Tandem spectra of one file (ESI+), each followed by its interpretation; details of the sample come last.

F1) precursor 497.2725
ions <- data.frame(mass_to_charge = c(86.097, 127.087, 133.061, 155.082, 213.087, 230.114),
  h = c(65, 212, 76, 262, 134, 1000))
Tentatively CCC(C)C(NC(=O)C1CCCN1C(=O)CN)C(=O)N1CCCC1C(=O)NC(CC(N)=O)C(=O)O or a related isomer (C22H36N6O7, [M+H]+). Likely class: Polypeptides. Confidence 0.52. Retention 99 s.
Ranked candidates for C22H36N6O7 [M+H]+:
  30% CCC(C)C(NC(=O)C1CCCN1C(=O)CN)C(=O)N1CCCC1C(=O)NC(CC(N)=O)C(=O)O
  10% CC(C)CC(NC(=O)C1CCCN1C(=O)CN)C(=O)N1CCCC1C(=O)NC(CC(N)=O)C(=O)O (in silico)
  60% other
Peaks:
  86.097 C5H12N+
  127.087 C6H11N2O+
  133.061 C4H9N2O3+
  155.082 C7H11N2O2+
  213.087 C9H13N2O4+
  230.114 C9H16N3O4+

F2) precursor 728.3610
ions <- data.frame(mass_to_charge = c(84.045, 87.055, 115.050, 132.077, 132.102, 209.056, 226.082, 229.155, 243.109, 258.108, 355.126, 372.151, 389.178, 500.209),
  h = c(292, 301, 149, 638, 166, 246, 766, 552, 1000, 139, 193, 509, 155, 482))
C30H50N9O12+; most likely C30H49N9O12 as [M+H]+. No structure assigned. Confidence 0.79. Retention 99 s.
Peaks:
  84.045 C4H6NO+
  87.055 C3H7N2O+
  115.050 C4H7N2O2+
  132.077 C4H10N3O2+
  132.102 C6H14NO2+
  209.056 C9H9N2O4+
  226.082 C9H12N3O4+
  229.155 C11H21N2O3+
  243.109 C9H15N4O4+
  258.108 C10H16N3O5+
  500.209 C19H30N7O9+

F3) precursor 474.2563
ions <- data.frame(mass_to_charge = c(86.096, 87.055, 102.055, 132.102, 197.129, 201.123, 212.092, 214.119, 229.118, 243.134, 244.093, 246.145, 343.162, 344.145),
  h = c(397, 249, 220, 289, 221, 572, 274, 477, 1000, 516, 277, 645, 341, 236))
Best ion formula, uncertain: C20H36N5O8+. Confidence 0.62. Retention 100 s.
Peaks:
  86.096 C5H12N+
  87.055 C3H7N2O+
  102.055 C4H8NO2+
  132.102 C6H14NO2+
  197.129 C10H17N2O2+
  201.123 C9H17N2O3+
  212.092 C10H14NO4+
  214.119 C9H16N3O3+
  229.118 C10H17N2O4+
  243.134 C11H19N2O4+
  244.093 C9H14N3O5+
  246.145 C10H20N3O4+
  343.162 C14H23N4O6+
  344.145 C14H22N3O7+

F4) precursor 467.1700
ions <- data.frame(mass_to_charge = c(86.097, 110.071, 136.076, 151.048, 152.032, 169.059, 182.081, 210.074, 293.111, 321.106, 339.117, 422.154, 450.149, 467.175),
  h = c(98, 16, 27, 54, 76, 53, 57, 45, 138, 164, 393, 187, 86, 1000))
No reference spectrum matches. No formula scored well. Small ions: 136.076 C8H10NO+, 86.097 C5H12N+. Commonly read as 86.097 (leucine or isoleucine immonium), though other structures fit. Retention 100 s.

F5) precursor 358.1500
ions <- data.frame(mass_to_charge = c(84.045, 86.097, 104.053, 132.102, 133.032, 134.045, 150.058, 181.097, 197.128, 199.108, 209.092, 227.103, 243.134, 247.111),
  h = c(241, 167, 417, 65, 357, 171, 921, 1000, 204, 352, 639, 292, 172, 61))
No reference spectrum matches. No formula scored well. Small ions: 132.102 C6H14NO2+, 86.097 C5H12N+, 84.045 C4H6NO+. Commonly read as 86.097 (leucine or isoleucine immonium), 84.045 (glutamate or glutamine fragment), though other structures fit. Retention 101 s.

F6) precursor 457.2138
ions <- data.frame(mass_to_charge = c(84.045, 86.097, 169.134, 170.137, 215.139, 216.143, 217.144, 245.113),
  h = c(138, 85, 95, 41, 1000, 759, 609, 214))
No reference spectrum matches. No formula scored well. Small ions: 169.134 C9H17N2O+, 86.097 C5H12N+, 84.045 C4H6NO+. Retention 102 s.

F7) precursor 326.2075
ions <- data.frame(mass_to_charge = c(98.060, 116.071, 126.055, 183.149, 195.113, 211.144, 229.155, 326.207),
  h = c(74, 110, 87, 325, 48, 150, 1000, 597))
Tentatively Pro-Pro-Ile, CCC(C)C(NC(=O)C1CCCN1C(=O)C1CCCN1)C(=O)O or a related isomer (C16H27N3O4, [M+H]+). Likely class: Polypeptides. Confidence 0.51. Retention 102 s.
Ranked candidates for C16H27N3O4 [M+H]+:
  20% Pro-Ile-Pro, CCC(C)C(NC(=O)C1CCCN1)C(=O)N1CCCC1C(=O)O
  11% Pro-Pro-Ile, CCC(C)C(NC(=O)C1CCCN1C(=O)C1CCCN1)C(=O)O
  8% Pro-Leu-Pro, CC(C)CC(NC(=O)C1CCCN1)C(=O)N1CCCC1C(=O)O
  5% Pro-Pro-Leu, CC(C)CC(NC(=O)C1CCCN1C(=O)C1CCCN1)C(=O)O
  56% other
Peaks:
  98.060 C5H8NO+
  116.071 C5H10NO2+
  126.055 C6H8NO2+
  183.149 C10H19N2O+
  195.113 C10H15N2O2+
  211.144 C11H19N2O2+
  229.155 C11H21N2O3+ loss of C5H7NO
  326.207 C16H28N3O4+ (precursor)

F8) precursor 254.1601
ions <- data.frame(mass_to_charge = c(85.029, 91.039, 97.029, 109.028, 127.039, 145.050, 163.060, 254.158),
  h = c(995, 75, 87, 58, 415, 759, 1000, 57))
C10H24NO6+; most likely C10H20O6 as [M+NH4]+. No structure assigned. Some main peaks are unassigned, so the spectrum may be mixed. Retention 103 s.

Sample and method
Organisms in the study include: Pseudomonas, Bacillus
Mass spectrometer: Q Exactive
Run details: medium: LB agar; time: 72 h
Study: Pseud Bac timecourse 2
